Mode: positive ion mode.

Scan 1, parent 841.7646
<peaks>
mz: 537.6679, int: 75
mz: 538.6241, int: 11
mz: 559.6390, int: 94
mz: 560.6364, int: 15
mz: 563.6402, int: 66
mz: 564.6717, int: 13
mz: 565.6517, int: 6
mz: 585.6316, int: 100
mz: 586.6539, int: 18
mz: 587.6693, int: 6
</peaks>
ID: Ion formula probably C53H102NaO5+. This ion alone may not settle the call. It comes off at 29.0 min.

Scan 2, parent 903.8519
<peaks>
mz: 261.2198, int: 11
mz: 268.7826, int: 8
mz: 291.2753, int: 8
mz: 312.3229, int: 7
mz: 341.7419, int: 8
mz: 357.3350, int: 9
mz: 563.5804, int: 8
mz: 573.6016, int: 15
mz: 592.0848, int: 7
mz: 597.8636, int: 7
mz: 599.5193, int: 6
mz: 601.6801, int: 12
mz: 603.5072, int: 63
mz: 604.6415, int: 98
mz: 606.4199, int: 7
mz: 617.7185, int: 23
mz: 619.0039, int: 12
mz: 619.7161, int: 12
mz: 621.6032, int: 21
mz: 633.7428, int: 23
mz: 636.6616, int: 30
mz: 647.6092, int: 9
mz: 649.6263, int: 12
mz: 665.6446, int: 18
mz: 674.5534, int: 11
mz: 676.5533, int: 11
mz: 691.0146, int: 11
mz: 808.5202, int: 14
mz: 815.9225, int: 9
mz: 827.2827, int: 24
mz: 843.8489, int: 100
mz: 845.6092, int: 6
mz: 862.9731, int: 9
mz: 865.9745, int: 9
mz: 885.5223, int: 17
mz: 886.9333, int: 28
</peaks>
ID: Ion formula probably C57H111N2O5+. This ion alone may not settle the call. It comes off at 29.0 min.

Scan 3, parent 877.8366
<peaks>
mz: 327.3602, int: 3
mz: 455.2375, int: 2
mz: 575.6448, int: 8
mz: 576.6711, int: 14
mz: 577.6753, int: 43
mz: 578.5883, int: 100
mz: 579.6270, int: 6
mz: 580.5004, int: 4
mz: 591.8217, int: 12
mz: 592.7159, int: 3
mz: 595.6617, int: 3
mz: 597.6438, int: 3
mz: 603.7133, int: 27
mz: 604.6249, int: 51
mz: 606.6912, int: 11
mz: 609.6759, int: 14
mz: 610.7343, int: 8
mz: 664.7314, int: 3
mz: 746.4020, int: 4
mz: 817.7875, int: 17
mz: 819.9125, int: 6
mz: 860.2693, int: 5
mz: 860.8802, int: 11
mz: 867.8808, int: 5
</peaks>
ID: Ion formula probably C55H109N2O5+. This scan alone may not settle the call. It comes off at 29.0 min.

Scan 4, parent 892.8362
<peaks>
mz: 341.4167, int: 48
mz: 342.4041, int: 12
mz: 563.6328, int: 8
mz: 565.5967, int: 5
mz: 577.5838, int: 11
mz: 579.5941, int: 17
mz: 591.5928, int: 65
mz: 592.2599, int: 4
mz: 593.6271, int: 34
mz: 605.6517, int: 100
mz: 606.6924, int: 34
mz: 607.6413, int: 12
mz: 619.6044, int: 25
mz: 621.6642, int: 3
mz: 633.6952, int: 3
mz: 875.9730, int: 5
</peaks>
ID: Ion formula probably C56H110NO6+. It comes off at 29.0 min.

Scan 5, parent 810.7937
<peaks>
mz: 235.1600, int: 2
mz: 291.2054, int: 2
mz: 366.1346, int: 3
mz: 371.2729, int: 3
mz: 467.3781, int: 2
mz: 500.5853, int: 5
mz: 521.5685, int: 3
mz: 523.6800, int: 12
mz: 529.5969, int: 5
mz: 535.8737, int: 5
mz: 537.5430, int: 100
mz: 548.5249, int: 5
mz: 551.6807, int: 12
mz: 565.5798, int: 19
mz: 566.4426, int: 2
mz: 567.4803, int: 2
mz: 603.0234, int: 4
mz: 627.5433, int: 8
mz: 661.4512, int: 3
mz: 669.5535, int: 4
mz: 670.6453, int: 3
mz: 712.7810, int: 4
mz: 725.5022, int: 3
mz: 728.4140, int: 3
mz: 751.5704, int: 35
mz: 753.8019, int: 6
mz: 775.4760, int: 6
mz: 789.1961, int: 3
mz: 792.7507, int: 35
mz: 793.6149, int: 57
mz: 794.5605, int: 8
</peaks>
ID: Ion formula probably C51H104NO5+. This scan alone may not settle the call. It comes off at 29.0 min.

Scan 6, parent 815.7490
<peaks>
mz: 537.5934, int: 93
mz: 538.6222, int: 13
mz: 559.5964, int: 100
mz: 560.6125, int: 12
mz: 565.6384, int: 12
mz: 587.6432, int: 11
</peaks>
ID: Ion formula probably C51H100NaO5+. This ion alone may not settle the call. It comes off at 29.0 min.

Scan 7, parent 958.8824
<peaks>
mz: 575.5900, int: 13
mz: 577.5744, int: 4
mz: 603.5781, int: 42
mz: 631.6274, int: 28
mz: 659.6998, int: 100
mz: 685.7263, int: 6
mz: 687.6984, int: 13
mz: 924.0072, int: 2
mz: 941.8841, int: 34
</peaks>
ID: The ion is C61H116NO6+. This scan alone may not settle the call. It comes off at 29.0 min.

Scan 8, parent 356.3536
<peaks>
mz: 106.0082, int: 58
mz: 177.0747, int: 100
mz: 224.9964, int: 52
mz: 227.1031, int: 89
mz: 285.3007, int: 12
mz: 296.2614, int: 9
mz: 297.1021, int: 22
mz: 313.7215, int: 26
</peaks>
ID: Ion formula probably C22H46NO2+. Some main peaks are unassigned, so the spectrum may be mixed. It comes off at 29.1 min.

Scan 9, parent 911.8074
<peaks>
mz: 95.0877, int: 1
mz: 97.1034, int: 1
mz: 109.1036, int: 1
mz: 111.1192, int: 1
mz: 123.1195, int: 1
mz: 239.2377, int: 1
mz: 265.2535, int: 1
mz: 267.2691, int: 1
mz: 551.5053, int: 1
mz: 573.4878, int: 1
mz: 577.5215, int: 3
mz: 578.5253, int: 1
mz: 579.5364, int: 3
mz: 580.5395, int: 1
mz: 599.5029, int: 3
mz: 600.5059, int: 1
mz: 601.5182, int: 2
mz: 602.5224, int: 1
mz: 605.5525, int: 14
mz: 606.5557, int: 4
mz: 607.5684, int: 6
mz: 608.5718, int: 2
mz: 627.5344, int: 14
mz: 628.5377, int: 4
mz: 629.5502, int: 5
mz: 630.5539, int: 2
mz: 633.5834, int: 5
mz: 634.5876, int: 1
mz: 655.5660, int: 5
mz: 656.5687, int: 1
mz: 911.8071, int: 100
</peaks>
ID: Ion C57H108NaO6+, likely [M+Na]+ of C57H108O6; structure open. Likely class: Glycerolipids. It comes off at 29.1 min.

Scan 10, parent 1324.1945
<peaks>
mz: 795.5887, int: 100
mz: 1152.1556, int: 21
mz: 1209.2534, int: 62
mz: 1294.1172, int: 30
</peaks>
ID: The ion is C90H156NaO4+. This ion alone may not settle the call. It comes off at 29.1 min.

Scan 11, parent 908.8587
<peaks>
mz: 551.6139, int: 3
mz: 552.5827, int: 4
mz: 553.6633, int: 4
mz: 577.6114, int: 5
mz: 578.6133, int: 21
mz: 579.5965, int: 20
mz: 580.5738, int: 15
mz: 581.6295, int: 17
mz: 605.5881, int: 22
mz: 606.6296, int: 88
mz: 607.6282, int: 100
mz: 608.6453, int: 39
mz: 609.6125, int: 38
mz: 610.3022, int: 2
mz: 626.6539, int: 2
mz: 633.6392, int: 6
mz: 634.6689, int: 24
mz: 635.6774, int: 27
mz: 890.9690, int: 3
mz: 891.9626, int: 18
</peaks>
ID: Ion formula probably C57H112NO6+. What was isolated is the M+2 isotope of that ion. It comes off at 29.1 min.

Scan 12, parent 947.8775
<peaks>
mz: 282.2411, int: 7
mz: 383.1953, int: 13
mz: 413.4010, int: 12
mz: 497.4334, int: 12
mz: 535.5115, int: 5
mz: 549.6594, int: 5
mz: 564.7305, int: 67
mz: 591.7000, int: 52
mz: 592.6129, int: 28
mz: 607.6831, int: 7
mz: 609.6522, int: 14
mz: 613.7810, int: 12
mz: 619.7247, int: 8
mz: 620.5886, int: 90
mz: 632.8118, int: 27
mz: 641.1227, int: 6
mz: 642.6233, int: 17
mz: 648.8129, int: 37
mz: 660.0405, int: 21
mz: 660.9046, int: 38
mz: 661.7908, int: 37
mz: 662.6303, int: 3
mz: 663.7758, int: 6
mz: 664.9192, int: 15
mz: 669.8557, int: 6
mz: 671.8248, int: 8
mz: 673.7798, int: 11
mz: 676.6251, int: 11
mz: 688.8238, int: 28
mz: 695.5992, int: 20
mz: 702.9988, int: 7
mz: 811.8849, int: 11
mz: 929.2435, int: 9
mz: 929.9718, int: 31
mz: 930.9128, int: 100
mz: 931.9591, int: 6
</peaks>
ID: Ion formula probably C59H115N2O6+. This ion alone may not settle the call. It comes off at 29.1 min.

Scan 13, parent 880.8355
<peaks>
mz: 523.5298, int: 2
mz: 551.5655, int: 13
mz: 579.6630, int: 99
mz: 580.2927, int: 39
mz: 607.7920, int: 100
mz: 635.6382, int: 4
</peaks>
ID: Ion formula probably C55H110NO6+. This scan alone may not settle the call. It comes off at 29.2 min.

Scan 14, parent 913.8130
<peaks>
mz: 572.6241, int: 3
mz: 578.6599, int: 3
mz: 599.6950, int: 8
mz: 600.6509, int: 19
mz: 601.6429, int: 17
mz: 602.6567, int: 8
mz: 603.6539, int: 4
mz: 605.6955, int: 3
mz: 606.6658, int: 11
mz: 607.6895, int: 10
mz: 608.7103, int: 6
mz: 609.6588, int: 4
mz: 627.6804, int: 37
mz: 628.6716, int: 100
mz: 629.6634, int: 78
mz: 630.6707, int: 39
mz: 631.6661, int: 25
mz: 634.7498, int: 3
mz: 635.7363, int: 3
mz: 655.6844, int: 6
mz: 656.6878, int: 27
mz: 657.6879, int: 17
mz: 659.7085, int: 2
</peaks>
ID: Ion formula probably C57H108NaO6+. What was isolated is the M+2 isotope of that ion. It comes off at 29.2 min.

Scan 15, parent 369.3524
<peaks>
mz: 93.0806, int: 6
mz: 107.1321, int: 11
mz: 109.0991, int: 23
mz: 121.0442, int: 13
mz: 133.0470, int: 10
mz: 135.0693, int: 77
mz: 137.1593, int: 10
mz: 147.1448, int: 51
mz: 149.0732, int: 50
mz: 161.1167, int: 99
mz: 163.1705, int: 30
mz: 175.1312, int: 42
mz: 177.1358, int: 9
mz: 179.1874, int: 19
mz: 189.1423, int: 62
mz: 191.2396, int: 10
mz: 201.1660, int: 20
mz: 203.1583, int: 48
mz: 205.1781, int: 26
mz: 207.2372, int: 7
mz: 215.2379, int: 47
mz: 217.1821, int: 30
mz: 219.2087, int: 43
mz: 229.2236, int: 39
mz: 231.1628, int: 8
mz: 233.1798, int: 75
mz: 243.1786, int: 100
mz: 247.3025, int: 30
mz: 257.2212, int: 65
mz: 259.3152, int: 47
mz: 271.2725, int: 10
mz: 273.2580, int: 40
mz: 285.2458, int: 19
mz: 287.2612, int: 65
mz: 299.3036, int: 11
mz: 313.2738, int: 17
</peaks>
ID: Ion formula probably C27H45+. This scan alone may not settle the call. Some main peaks are unassigned, so the spectrum may be mixed. It comes off at 29.2 min.

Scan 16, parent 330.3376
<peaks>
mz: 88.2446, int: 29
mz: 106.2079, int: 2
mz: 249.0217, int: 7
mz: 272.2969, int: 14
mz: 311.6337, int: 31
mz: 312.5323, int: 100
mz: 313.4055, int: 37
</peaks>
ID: The ion is C20H44NO2+. This scan alone may not settle the call. Some main peaks are unassigned, so the spectrum may be mixed. It comes off at 29.2 min.

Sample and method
Source: Homo sapiens
MS platform: LTQ Orbitrap Velos
Preparation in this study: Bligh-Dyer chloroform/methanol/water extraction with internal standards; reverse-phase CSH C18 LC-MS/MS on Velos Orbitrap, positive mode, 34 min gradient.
Run details: time: 48 h; material: cells; strain: HEK293T; treatment: viral protein orf6 plasmid
Dataset: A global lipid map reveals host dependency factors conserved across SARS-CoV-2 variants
